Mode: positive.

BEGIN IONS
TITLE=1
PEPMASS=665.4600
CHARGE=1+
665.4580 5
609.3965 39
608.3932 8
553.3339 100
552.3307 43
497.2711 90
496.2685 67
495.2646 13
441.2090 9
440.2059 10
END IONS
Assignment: Best ion formula, uncertain: C42H64O4P+. What was isolated is the M+2 isotope of that ion. Eluted at 59.6 min.

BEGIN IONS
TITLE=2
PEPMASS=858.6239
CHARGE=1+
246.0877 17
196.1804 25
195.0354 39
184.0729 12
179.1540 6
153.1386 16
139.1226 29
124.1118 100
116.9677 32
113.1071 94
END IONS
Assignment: Low-mass fragments fit 153.1386 C9H17N2+, 139.1226 C8H15N2+, 124.1118 C8H14N+, 113.1071 C6H13N2+. No formula scored well. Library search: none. Eluted at 59.6 min.

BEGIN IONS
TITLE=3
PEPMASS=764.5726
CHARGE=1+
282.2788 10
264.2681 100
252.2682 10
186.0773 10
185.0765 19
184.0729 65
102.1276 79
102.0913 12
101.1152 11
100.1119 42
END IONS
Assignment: Low-mass fragments fit 102.1276 C6H16N+, 102.0913 C5H12NO+, 100.1119 C6H14N+. No formula scored well. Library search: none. Eluted at 59.6 min.

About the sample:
Organism or sample type: Homo sapiens
MS platform: LTQ Orbitrap Velos
Material: primary human airway epithelial cells
Time: 0 h
Extract: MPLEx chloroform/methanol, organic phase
Treatment: icMERS-CoV infection
Method: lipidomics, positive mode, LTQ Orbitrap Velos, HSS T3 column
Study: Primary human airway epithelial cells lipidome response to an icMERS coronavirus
